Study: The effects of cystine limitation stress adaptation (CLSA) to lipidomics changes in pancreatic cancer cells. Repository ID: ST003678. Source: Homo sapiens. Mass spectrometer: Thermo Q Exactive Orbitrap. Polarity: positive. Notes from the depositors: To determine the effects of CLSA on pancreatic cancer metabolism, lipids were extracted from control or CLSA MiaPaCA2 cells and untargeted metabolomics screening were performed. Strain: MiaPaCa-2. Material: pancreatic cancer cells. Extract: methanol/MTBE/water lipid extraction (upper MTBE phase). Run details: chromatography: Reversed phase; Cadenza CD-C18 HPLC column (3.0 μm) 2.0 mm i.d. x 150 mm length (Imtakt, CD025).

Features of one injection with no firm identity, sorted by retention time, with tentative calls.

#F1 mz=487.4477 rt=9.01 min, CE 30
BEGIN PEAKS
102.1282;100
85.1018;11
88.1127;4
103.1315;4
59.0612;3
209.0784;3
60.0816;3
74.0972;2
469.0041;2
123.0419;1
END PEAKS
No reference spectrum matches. Candidate ion formulas, none certain: C28H59N2O4+ 0.75. If C28H59N2O4+: fragment formulas: 102.1282 C6H16N+, 85.1018 C6H13+.

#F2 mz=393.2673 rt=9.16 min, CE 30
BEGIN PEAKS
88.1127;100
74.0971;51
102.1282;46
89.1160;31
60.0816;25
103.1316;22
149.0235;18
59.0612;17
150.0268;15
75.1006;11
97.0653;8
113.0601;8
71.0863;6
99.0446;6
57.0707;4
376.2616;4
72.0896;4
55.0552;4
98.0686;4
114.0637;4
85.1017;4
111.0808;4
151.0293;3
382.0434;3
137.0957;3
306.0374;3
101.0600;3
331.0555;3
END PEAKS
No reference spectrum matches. No formula scored well. Fragments with one fitting formula: 113.0601 C6H9O2+, 102.1282 C6H16N+, 99.0446 C5H7O2+, 97.0653 C6H9O+, 88.1127 C5H14N+, 74.0971 C4H12N+, 71.0863 C5H11+.

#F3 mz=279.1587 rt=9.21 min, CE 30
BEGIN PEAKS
149.0234;100 C8H5O3+
57.0707;5 C4H9+
101.0602;3
115.0758;2
116.0788;2
87.0447;2
97.0653;2
88.1126;1
END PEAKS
[M+H]+ of C16H22O4; probably Dibutyl phthalate, CCCCOC(=O)c1ccccc1C(=O)OCCCC or a near isomer.
Candidates for C16H22O4 [M+H]+, with the chance of each: Dibutyl phthalate, CCCCOC(=O)c1ccccc1C(=O)OCCCC (0.75); Diisobutyl phthalate, CC(C)COC(=O)c1ccccc1C(=O)OCC(C)C (0.06); none of these (0.19)

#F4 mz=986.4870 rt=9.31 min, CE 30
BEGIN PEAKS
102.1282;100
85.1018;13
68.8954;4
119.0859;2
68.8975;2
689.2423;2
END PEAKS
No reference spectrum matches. No formula scored well. Fragments with one fitting formula: 102.1282 C6H16N+, 85.1018 C6H13+.

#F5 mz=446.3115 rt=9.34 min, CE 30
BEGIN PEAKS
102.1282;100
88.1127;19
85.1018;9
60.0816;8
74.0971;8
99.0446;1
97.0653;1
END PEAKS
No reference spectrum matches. Candidate ion formulas, none certain: C23H44NO7+ 0.89. If C23H44NO7+: main product ions: 102.1282 C6H16N+, 88.1127 C5H14N+, 85.1018 C6H13+, 74.0971 C4H12N+, 60.0816 C3H10N+.

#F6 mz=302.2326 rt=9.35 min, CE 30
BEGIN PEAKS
102.1282;100
60.0816;53
74.0972;33
88.1127;27
99.0446;24 C5H7O2+
97.0653;13 C6H9O+
101.0602;9 C5H9O2+
123.0808;9 C8H11O+
113.0601;8 C6H9O2+
85.1017;7 C6H13+
125.0964;6 C8H13O+
109.0652;6 C7H9O+
127.0755;6 C7H11O2+
157.0861;6 C8H13O3+
167.0703;5
137.0960;5 C9H13O+
111.0443;5 C6H7O2+
95.0860;5 C7H11+
125.0599;4 C7H9O2+
183.1018;4
109.1016;4
115.0755;4
141.0544;4
169.0860;4
99.0809;4
107.0860;4
167.1067;3
139.0755;3
END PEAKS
Best ion formula, uncertain: C16H32NO4+. The spectrum may be mixed.

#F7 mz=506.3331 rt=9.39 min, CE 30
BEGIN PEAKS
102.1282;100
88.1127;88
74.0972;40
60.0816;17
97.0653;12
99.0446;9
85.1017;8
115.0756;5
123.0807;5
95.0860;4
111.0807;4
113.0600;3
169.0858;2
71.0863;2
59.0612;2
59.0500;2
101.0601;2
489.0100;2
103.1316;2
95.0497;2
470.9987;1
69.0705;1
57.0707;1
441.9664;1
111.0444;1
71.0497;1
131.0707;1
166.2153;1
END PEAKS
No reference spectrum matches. Candidate ion formulas, none certain: C25H48NO9+ 0.77. If C25H48NO9+: fragment formulas: 123.0807 C8H11O+, 115.0756 C6H11O2+, 111.0807 C7H11O+, 99.0446 C5H7O2+, 97.0653 C6H9O+, 95.0860 C7H11+, 85.1017 C6H13+.

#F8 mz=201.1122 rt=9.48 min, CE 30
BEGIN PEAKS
159.9692;100
95.0860;73 C7H11+
137.0962;72 C9H13O+
123.0806;67 C8H11O+
141.9587;65
97.0653;52 C6H9O+
119.0858;49 C9H11+
155.1066;46 C9H15O2+
113.0601;46 C6H9O2+
165.0911;41 C10H13O2+
183.1017;38 C10H15O3+
81.0704;31 C6H9+
115.0756;31 C6H11O2+
201.1119;27 C10H17O4+ precursor
109.1015;25 C8H13+
114.0553;21
100.1125;19
155.0703;19 C8H11O3+
131.9744;18
109.0650;17 C7H9O+
141.0547;11 C7H9O3+
69.0705;10 C5H9+
101.0602;10 C5H9O2+
99.0445;10 C5H7O2+
113.9639;9
90.9481;9
125.0600;8 C7H9O2+
84.0812;8
END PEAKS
Ion formula C10H17O4+; adduct and structure open.

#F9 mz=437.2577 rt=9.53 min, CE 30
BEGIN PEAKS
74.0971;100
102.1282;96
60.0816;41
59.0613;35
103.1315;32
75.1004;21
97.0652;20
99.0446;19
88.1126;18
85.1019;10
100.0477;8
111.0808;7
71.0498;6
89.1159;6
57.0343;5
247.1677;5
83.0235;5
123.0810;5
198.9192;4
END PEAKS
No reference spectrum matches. No formula scored well. Fragments with one fitting formula: 111.0808 C7H11O+, 102.1282 C6H16N+, 99.0446 C5H7O2+, 97.0652 C6H9O+, 88.1126 C5H14N+, 85.1019 C6H13+, 74.0971 C4H12N+, 71.0498 C4H7O+.

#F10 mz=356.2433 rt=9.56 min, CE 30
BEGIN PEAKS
102.1282;100 C6H16N+
88.1127;37 C5H14N+
60.0816;27 C3H10N+
74.0971;20 C4H12N+
85.1019;8 C6H13+
68.9275;5
68.9295;3
123.0806;3
97.0652;1
99.0444;1
111.0444;1
END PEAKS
Best ion formula, uncertain: C19H34NO5+.
Candidates for C19H30O5 [M+NH4]+, with the chance of each: Dodecyl gallate, CCCCCCCCCCCCOC(=O)c1cc(O)c(O)c(O)c1 (0.18); none of these (0.82)

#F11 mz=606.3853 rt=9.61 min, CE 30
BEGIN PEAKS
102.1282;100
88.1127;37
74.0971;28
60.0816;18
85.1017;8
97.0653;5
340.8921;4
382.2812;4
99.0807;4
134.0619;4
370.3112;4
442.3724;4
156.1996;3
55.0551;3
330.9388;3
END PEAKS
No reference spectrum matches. No formula scored well. Fragments with one fitting formula: 102.1282 C6H16N+, 97.0653 C6H9O+, 88.1127 C5H14N+, 85.1017 C6H13+, 74.0971 C4H12N+, 60.0816 C3H10N+.

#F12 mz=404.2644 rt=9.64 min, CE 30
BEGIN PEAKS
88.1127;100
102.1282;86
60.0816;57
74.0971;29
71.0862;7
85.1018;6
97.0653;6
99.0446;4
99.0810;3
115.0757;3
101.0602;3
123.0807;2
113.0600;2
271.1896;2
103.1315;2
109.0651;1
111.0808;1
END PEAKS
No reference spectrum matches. No formula scored well. Fragments with one fitting formula: 102.1282 C6H16N+, 97.0653 C6H9O+, 88.1127 C5H14N+, 85.1018 C6H13+, 74.0971 C4H12N+, 71.0862 C5H11+.

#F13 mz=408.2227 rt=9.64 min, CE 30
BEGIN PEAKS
102.1282;100
88.1127;27
97.0653;23 C6H9O+
74.0971;17
101.0602;14 C5H9O2+
60.0816;13
99.0445;11 C5H7O2+
113.0600;10 C6H9O2+
85.1018;9 C6H13+
115.0756;9 C6H11O2+
109.0652;7 C7H9O+
95.0860;7 C7H11+
59.0500;7 C3H7O+
57.0344;6 C3H5O+
55.0552;5 C4H7+
103.1315;5
123.0807;5 C8H11O+
131.0704;4 C6H11O3+
69.0706;4 C5H9+
85.0654;4 C5H9O+
57.0707;4 C4H9+
111.0444;4 C6H7O2+
71.0499;4
67.0550;3
111.0808;3
169.0861;3
81.0706;3
83.0498;3
END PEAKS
Best ion formula, uncertain: C18H34NO9+.

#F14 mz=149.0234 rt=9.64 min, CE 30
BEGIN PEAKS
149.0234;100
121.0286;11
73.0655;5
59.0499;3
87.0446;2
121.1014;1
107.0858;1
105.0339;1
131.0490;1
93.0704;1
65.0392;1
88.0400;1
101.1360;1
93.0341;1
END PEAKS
Ion formula C8H5O3+; adduct and structure open.

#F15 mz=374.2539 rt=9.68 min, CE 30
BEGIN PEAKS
102.1282;100 C6H16N+
74.0971;27 C4H12N+
88.1127;20 C5H14N+
60.0816;14 C3H10N+
85.1018;8 C6H13+
57.0707;2
97.0653;2
123.0807;1
169.0860;1
109.0653;1
113.0600;1
99.0446;1
END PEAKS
Best ion formula, uncertain: C19H36NO6+.

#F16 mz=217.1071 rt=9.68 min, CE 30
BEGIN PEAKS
173.0810;100 C8H13O4+
155.0703;94 C8H11O3+
217.1071;75 C10H17O5+ precursor
111.0444;60 C6H7O2+
129.0548;19 C6H9O3+
89.0603;18 C4H9O2+
101.0602;13 C5H9O2+
199.0968;13 C10H15O4+
199.1885;10
97.0653;7 C6H9O+
111.0808;7 C7H11O+
83.0498;7 C5H7O+
199.1232;6
123.0806;5 C8H11O+
99.0445;3
85.0654;3
55.0551;2
90.9772;2
80.9484;2
89.0238;2
139.0757;2
69.0707;2
153.0911;2
95.0861;2
175.1118;2
171.1571;2
57.0343;1
141.1465;1
END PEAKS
Tentatively Lactone G (AA-DEG), O=C1CCCCC(=O)OCCOCCO1 or a related isomer (C10H16O5, [M+H]+).
Candidates for C10H16O5 [M+H]+, with the chance of each: Lactone G (AA-DEG), O=C1CCCCC(=O)OCCOCCO1 (0.30); none of these (0.70)

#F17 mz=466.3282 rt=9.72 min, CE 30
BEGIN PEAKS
294.3155;100 C20H40N+
102.1282;41 C6H16N+
312.3260;38 C20H42NO+
88.1127;27 C5H14N+
74.0971;26 C4H12N+
89.0603;15
60.0816;14 C3H10N+
97.0653;11 C6H9O+
68.8998;10
99.0446;10 C5H7O2+
448.3185;7 C23H47NO5P+
392.2919;7 C20H43NO4P+
71.0862;6 C5H11+
113.0601;6 C6H9O2+
155.0104;5 C3H8O5P+
85.1018;5 C6H13+
133.0859;4
95.0861;4
57.0708;4
101.0601;3
59.0500;3
69.0706;2
115.0756;2
123.0807;2
466.3299;2 C23H49NO6P+ precursor
103.1314;2
81.0705;2
84.0813;2
END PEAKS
Probably LPE O-18:1, C23H48NO6P, as [M+H]+. The spectrum may be mixed.

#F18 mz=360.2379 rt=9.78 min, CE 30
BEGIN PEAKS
60.0816;100 C3H10N+
88.1127;95 C5H14N+
102.1282;93 C6H16N+
74.0971;51 C4H12N+
85.1018;8 C6H13+
99.0445;7 C5H7O2+
97.0654;6 C6H9O+
163.0756;5 C10H11O2+
109.0652;5 C7H9O+
71.0863;4 C5H11+
123.0808;4
95.0860;3
101.0601;3
57.0707;3
141.0911;2
169.0862;2
113.0600;1
111.0808;1
59.0611;1
127.0755;1
137.0963;1
125.0596;1
115.0754;1
103.1316;1
139.0750;1
85.0290;1
END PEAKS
Best ion formula, uncertain: C18H34NO6+. This spectrum alone may not be enough to confirm it.

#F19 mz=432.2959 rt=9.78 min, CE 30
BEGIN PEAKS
102.1282;100
88.1127;85
74.0971;26
60.0816;15
85.1018;7 C6H13+
97.0654;3
309.2791;3
123.0807;2
99.0445;2
69.8817;2
71.0863;2
113.0602;2
57.0707;2
59.0612;2
END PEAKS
Best ion formula, uncertain: C22H42NO7+.
